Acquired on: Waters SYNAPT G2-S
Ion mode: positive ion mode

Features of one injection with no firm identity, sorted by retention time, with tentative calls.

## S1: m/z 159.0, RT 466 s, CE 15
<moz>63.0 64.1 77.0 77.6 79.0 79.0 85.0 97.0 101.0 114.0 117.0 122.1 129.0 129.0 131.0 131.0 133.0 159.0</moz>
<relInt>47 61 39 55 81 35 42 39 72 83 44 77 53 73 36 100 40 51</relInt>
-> Ion formula probably C10H7O2+. The call may need more than this one scan.

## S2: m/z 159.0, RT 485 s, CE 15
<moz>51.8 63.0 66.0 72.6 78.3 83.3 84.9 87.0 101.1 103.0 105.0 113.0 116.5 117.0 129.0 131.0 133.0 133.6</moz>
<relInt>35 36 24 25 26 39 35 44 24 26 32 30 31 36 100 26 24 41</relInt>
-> Ion formula probably C10H7O2+. The call may need more than this one scan.

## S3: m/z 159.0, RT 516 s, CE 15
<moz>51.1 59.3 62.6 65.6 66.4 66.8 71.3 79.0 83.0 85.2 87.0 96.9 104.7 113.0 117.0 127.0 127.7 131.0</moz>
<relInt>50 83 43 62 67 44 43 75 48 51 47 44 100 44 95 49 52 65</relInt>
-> Ion formula probably C10H7O2+. The call may need more than this one scan.

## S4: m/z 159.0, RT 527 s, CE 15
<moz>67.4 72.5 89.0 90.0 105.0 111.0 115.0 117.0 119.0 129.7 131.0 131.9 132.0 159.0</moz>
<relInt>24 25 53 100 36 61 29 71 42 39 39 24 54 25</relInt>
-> Ion formula probably C10H7O2+. The call may need more than this one scan.

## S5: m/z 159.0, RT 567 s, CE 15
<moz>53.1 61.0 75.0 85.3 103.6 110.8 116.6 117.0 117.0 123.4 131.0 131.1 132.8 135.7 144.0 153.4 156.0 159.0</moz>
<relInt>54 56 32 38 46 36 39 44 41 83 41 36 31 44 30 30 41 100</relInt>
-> Ion formula probably C10H7O2+. The call may need more than this one scan.

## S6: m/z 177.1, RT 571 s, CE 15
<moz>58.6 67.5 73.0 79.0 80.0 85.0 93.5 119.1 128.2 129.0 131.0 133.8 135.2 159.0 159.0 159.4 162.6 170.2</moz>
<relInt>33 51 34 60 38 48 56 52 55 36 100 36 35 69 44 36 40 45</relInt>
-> Ion formula probably C10H9O3+. The call may need more than this one scan.

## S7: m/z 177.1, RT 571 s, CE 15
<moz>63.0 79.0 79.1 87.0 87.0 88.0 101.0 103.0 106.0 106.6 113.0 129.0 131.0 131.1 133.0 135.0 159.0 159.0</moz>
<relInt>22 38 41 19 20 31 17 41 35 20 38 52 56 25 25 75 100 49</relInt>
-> Ion formula probably C10H9O3+. The call may need more than this one scan.

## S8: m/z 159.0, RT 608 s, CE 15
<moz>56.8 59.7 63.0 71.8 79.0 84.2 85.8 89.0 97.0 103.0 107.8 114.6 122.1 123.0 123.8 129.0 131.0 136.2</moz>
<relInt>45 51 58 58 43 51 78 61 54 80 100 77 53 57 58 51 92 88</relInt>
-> Ion formula probably C10H7O2+. The call may need more than this one scan.

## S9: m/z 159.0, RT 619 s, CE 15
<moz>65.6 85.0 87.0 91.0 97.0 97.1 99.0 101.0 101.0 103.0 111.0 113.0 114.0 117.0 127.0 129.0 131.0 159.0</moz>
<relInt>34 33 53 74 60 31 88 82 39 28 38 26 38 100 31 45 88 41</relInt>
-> Ion formula probably C10H7O2+. The call may need more than this one scan.

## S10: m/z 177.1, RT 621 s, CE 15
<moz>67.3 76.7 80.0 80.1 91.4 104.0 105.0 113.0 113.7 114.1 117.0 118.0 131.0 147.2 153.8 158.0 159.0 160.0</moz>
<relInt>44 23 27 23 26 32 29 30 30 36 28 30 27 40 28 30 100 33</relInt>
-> Ion formula probably C10H9O3+. The call may need more than this one scan.

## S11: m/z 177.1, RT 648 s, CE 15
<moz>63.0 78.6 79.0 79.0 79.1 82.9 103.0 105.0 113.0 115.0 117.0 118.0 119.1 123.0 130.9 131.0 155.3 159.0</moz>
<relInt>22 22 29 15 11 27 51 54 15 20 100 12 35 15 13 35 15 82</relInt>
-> Ion formula probably C10H9O3+. The call may need more than this one scan.

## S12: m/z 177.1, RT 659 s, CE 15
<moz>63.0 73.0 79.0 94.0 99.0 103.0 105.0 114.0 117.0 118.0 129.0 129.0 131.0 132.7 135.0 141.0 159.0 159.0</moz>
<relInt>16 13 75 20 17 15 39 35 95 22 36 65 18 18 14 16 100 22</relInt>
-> Ion formula probably C10H9O3+. The call may need more than this one scan.

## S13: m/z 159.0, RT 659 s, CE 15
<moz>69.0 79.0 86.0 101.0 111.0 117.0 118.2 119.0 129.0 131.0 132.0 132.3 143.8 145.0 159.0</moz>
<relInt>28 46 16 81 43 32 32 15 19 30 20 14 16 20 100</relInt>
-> Ion formula probably C10H7O2+. The call may need more than this one scan.

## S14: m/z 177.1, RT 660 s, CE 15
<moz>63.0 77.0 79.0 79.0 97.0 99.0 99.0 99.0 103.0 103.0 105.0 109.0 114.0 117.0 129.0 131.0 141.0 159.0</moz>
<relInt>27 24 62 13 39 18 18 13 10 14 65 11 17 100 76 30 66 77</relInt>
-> Ion formula probably C10H9O3+. The call may need more than this one scan.

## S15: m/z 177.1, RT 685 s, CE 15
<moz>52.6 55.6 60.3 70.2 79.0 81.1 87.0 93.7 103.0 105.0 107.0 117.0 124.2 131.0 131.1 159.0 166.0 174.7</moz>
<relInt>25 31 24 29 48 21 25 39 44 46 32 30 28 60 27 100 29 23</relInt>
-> Ion formula probably C10H9O3+. The call may need more than this one scan.

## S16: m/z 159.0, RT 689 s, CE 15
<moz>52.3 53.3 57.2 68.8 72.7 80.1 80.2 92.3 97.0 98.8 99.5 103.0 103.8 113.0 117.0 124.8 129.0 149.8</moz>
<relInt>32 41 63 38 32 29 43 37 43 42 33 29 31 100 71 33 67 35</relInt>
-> Ion formula probably C10H7O2+. The call may need more than this one scan.

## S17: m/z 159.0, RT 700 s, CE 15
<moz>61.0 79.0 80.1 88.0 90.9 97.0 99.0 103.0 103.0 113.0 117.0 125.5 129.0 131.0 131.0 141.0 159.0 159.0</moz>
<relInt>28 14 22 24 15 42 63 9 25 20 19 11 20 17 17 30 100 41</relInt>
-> Ion formula probably C10H7O2+. The call may need more than this one scan.

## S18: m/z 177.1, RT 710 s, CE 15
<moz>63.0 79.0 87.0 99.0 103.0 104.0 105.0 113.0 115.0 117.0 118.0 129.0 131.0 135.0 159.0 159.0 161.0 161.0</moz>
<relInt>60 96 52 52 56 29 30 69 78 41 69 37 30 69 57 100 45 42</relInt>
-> Ion formula probably C10H9O3+. The call may need more than this one scan.

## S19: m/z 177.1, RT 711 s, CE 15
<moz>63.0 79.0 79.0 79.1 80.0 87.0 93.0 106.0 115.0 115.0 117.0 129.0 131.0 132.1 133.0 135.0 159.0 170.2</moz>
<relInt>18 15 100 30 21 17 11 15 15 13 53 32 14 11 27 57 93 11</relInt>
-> Ion formula probably C10H9O3+. The call may need more than this one scan.

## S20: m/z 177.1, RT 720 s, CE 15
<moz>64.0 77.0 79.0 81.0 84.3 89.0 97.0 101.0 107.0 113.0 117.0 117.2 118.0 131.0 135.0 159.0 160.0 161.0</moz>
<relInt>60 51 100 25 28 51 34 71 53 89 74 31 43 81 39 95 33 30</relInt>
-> Ion formula probably C10H9O3+. The call may need more than this one scan.

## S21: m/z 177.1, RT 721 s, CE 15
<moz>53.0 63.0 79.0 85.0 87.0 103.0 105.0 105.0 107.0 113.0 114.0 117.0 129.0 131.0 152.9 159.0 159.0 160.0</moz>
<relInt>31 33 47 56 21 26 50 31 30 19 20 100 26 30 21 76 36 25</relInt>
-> Ion formula probably C10H9O3+. The call may need more than this one scan.

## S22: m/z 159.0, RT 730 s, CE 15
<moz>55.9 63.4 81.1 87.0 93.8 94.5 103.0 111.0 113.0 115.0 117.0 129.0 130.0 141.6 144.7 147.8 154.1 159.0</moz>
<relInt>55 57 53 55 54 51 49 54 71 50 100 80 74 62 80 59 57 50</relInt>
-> Ion formula probably C10H7O2+. The call may need more than this one scan.

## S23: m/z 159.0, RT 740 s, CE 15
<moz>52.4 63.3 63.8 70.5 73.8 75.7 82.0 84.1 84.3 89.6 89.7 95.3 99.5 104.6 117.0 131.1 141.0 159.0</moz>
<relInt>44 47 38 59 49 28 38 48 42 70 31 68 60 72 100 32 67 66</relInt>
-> Ion formula probably C10H7O2+. The call may need more than this one scan.

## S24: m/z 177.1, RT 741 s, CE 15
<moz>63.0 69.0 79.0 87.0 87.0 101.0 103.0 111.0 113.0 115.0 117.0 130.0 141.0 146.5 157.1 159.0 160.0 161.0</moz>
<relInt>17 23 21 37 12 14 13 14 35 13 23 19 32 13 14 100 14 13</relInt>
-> Ion formula probably C10H9O3+. The call may need more than this one scan.

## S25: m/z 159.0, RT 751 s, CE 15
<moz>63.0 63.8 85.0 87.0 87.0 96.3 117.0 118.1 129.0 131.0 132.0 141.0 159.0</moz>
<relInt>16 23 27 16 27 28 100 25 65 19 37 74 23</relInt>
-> Ion formula probably C10H7O2+. The call may need more than this one scan.
